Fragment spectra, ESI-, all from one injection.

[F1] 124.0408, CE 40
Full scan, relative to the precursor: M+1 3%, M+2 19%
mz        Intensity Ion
66.0352   512       C4H4N-
94.0302   999       C5H4NO-
124.0410  619       C6H6NO2- (precursor)
Interpretation: Likely formula C6H7NO2 ([M-H]-, ion C6H6NO2-). Confidence 0.99. Observed at 4.6 min.
Structure candidates for C6H7NO2 [M-H]-, most likely first: 5-(hydroxymethyl)-1H-pyrrole-2-carbaldehyde, O=Cc1ccc(CO)[nH]1 (33%); 4-(hydroxymethyl)-1H-pyrrole-2-carbaldehyde, O=Cc1cc(CO)c[nH]1 (11%); 3-(hydroxymethyl)-1H-pyrrole-2-carbaldehyde, O=Cc1[nH]ccc1CO (3%); none of these (53%)

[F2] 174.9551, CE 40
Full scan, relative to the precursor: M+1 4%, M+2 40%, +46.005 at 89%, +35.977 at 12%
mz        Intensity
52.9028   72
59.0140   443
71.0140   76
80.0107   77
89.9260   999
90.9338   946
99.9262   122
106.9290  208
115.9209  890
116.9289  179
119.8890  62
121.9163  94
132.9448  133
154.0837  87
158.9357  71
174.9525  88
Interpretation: Reads as inorganic or metal-containing ion. Confidence 0.80. Observed at 4.6 min.

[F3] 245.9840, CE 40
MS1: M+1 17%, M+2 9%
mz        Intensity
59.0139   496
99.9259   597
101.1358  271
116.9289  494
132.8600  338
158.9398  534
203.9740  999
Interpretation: Reads as inorganic or metal-containing ion. Confidence 0.80. Observed at 4.6 min.

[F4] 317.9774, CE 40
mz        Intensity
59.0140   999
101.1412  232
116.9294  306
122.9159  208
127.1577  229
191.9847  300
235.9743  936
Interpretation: Probably not a sample metabolite as such: salt cluster ion, C6H11NO8PNaK-. This scan alone may not settle the call. Confidence 0.81. Observed at 4.6 min.

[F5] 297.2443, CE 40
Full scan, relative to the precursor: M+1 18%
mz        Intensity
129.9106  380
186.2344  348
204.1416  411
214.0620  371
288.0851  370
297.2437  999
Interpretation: The ion is C18H33O3-. Much of the strong signal is not assigned to this ion. Observed at 4.5 min.

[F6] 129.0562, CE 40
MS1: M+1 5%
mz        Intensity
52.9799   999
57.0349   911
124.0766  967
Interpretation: The ion is C6H9O3-. Observed at 4.6 min.

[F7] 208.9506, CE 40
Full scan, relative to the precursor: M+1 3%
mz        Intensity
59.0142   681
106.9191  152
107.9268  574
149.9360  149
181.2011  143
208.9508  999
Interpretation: Reads as inorganic or metal-containing ion. Confidence 0.80. Observed at 4.6 min.

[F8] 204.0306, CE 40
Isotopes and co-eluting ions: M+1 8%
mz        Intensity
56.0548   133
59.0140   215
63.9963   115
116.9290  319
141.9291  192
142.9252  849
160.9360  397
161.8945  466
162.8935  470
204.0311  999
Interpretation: Reads as inorganic or metal-containing ion. Confidence 0.80. Observed at 4.6 min.

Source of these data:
Organism: Mus musculus
Acquired on: Thermo Q Exactive HF hybrid Orbitrap
Sample: genotype: FMR1 knockout; material: anterior cingulate cortex; treatment: KO; sample source: Anterior Cingulate Cortex
Dataset: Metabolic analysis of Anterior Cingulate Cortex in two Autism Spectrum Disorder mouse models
